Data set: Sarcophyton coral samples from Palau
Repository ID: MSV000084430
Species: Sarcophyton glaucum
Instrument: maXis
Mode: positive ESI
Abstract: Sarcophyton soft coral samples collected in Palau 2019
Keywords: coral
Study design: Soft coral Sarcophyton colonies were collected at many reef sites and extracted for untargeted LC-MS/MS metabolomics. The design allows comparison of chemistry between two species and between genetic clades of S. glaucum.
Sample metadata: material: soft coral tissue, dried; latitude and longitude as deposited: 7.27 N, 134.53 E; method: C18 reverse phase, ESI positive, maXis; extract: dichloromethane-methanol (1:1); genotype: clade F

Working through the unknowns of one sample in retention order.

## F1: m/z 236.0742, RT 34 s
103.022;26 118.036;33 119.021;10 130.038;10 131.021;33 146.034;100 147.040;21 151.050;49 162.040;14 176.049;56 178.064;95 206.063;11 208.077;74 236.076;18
Neutral losses: CH2O to 206.063.

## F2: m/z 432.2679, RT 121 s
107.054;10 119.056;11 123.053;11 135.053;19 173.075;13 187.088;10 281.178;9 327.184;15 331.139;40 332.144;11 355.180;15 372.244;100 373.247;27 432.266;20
Unassigned.

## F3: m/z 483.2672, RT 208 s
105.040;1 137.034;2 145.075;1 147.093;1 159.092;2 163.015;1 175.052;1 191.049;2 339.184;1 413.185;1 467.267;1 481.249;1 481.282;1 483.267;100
Unknown.

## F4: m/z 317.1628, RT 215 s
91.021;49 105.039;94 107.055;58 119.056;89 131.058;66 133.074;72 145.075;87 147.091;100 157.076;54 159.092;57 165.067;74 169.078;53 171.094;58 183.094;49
By mass alone: 157.076 C10H9N2+.

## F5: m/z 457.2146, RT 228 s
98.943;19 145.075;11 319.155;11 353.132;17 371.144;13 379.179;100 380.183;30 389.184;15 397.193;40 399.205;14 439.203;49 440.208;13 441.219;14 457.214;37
Neutral losses: H2O to 439.203, C2H4O2 to 397.193. By mass alone: 145.075 C9H9N2+.

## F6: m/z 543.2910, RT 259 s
397.189;2 483.268;54[C23H36N6NaO4+ (loss of C2H4O2)] 484.271;16 485.271;4 541.278;3 543.291;100[C25H40N6NaO6+ (precursor)]
Tentative composition C25H40N6NaO6+. Confidence 0.51.

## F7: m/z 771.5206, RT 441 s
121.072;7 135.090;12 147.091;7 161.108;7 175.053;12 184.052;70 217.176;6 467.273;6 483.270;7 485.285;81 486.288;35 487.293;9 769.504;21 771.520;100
Unknown.

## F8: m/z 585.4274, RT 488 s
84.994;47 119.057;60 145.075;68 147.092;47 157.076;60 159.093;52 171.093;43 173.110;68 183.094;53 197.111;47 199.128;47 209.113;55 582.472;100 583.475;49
By mass alone: 157.076 C10H9N2+.

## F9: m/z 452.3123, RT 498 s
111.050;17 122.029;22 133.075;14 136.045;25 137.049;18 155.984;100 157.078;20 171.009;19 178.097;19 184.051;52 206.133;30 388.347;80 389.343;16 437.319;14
No annotation.

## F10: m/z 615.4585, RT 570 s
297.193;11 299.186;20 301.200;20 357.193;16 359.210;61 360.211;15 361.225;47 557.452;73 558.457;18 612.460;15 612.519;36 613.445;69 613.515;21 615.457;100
Not annotated.

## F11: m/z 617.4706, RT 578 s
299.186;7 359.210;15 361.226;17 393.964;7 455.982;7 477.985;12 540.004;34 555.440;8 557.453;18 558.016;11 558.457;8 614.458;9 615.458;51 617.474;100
No confident match or formula.

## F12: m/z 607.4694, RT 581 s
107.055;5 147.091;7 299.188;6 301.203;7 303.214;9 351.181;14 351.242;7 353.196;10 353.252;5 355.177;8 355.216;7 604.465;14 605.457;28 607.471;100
Unknown.

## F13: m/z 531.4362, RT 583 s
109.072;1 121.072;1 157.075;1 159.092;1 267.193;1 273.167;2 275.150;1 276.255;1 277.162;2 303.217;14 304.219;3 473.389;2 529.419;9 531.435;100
By mass alone: 157.075 C10H9N2+.

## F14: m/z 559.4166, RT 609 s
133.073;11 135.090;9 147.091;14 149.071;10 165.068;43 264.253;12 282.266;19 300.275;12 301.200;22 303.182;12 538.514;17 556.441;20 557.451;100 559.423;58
Unknown.

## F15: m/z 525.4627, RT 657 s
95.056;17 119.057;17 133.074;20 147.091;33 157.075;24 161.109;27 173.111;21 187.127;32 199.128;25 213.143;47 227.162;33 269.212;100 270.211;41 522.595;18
No annotation.

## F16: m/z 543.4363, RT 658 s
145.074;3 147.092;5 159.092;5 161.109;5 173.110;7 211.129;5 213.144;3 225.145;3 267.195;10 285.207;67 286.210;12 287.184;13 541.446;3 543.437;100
Unknown.
